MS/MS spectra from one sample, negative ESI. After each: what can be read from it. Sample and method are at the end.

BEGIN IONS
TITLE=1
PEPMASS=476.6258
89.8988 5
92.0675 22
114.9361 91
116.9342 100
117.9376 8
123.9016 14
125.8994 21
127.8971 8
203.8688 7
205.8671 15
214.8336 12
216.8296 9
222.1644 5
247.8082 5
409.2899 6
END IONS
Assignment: Reads as inorganic or metal-containing ion. Elutes at 454 s. Collision energy 77.

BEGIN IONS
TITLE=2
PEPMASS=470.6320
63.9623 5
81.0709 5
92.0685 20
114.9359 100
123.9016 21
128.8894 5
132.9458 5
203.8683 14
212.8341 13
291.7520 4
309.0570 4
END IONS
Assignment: Reads as inorganic or metal-containing ion. Elutes at 454 s. Collision energy 77.

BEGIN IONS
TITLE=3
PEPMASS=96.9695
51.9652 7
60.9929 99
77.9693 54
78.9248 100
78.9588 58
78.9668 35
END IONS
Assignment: Losses from the precursor: H2O to 78.9588, HCl to 60.9929. No formula scored well. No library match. Elutes at 456 s. Collision energy 77.

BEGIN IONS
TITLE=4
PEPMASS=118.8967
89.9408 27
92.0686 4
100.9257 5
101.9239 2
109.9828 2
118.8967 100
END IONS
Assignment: Reads as inorganic or metal-containing ion. Elutes at 456 s. Collision energy 77.

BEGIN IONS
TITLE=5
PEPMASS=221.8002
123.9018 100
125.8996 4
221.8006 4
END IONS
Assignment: Reads as inorganic or metal-containing ion. Elutes at 457 s. Collision energy 77.

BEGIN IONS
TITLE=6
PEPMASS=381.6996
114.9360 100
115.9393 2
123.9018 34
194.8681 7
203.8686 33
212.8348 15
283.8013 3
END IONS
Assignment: Reads as inorganic or metal-containing ion. Elutes at 458 s. Collision energy 77.

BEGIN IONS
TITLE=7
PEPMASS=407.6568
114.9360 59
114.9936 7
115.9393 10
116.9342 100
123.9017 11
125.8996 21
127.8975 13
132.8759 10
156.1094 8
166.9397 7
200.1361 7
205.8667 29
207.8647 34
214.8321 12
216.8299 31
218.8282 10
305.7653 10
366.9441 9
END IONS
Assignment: Reads as inorganic or metal-containing ion. Elutes at 458 s. Collision energy 77.

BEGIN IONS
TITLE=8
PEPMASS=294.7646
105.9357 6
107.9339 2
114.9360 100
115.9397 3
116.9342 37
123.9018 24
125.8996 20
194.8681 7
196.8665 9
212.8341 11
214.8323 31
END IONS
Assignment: Reads as inorganic or metal-containing ion. Elutes at 461 s. Collision energy 77.

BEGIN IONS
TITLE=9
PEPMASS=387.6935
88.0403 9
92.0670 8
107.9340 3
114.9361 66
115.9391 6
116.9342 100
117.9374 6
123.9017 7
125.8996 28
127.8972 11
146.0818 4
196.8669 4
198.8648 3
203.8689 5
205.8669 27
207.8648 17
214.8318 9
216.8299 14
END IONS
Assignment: Reads as inorganic or metal-containing ion. Elutes at 461 s. Collision energy 77.

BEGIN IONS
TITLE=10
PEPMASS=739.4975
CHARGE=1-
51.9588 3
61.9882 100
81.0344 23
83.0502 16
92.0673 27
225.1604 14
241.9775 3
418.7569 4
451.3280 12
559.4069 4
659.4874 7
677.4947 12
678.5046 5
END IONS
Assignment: No formula scored well. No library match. Elutes at 462 s. Collision energy 77.

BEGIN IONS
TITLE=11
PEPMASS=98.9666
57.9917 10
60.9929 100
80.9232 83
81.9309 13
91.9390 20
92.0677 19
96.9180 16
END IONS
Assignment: Reads as inorganic or metal-containing ion. Elutes at 463 s. Collision energy 77.

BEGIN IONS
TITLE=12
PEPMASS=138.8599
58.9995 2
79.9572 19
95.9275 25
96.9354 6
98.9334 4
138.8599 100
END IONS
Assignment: Reads as inorganic or metal-containing ion. Elutes at 464 s. Collision energy 77.

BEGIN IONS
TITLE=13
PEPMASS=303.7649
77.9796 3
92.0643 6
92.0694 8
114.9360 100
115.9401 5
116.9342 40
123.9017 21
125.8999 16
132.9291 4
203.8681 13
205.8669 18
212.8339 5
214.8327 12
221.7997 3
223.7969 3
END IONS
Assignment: Reads as inorganic or metal-containing ion. Elutes at 465 s. Collision energy 77.

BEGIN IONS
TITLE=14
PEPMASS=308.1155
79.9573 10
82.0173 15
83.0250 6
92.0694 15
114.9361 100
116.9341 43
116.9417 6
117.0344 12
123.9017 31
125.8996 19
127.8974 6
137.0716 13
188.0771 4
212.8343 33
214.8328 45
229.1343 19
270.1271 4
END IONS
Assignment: No formula scored well. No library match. Elutes at 465 s. Collision energy 77.

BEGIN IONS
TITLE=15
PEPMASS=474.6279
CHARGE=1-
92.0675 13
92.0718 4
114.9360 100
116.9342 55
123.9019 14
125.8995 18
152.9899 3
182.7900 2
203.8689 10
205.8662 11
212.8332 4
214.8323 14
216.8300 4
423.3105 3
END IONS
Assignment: Reads as inorganic or metal-containing ion. Elutes at 466 s. Collision energy 77.

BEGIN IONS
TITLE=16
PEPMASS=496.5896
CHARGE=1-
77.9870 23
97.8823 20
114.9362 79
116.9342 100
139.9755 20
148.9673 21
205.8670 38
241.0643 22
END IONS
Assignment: Reads as inorganic or metal-containing ion. Elutes at 466 s. Collision energy 77.

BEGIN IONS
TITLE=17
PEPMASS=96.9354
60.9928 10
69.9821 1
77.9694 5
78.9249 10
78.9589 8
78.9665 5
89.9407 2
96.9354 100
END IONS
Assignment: Reads as inorganic or metal-containing ion. The spectrum may be mixed. Elutes at 468 s. Collision energy 77.

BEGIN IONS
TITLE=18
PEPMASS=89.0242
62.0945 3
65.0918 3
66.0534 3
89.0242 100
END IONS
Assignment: Tentative composition C3H5O3-. Elutes at 468 s. Collision energy 77.

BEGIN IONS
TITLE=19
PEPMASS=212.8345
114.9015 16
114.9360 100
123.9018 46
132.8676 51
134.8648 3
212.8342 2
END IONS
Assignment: Reads as inorganic or metal-containing ion. Elutes at 469 s. Collision energy 77.

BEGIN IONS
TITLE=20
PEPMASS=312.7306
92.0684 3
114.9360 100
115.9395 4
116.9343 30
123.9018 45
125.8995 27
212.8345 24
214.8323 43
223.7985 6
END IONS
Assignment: Reads as inorganic or metal-containing ion. Elutes at 469 s. Collision energy 77.

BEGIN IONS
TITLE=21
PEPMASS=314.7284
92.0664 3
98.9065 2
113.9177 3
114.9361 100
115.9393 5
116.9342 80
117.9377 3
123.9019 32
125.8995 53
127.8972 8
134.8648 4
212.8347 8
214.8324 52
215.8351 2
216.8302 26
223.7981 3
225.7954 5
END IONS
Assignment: Reads as inorganic or metal-containing ion. Elutes at 469 s. Collision energy 77.

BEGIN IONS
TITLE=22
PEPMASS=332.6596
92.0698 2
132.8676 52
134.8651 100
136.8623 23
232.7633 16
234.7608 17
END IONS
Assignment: Reads as inorganic or metal-containing ion. Elutes at 469 s. Collision energy 77.

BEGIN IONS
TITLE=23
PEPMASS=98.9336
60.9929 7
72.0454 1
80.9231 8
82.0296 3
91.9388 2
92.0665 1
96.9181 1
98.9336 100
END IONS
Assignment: Losses from the precursor: H2O to 80.9231. No formula scored well. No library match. The spectrum may be mixed. Elutes at 472 s. Collision energy 77.

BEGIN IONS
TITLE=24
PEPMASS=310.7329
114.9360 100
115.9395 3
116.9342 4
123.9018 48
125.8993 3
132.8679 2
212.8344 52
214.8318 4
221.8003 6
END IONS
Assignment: Reads as inorganic or metal-containing ion. Elutes at 473 s. Collision energy 77.

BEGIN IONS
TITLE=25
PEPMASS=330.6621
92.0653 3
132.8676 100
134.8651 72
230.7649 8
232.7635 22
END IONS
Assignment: Reads as inorganic or metal-containing ion. Elutes at 473 s. Collision energy 77.

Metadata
Instrument: Thermo Q Exactive Orbitrap
Sample metadata: run type: pooled QC; method: MS/MS negative mode; material: Cultured cells; chromatography: HILIC; SeQuant ZIC-pHILIC (150 x 4.2 mm, 5 um)
Title: Chemoresistant Cancer Cell Lines are Characterized by Migratory, Amino Acid Metabolism, Protein Catabolism and IFN1 Signalling Perturbations
Repository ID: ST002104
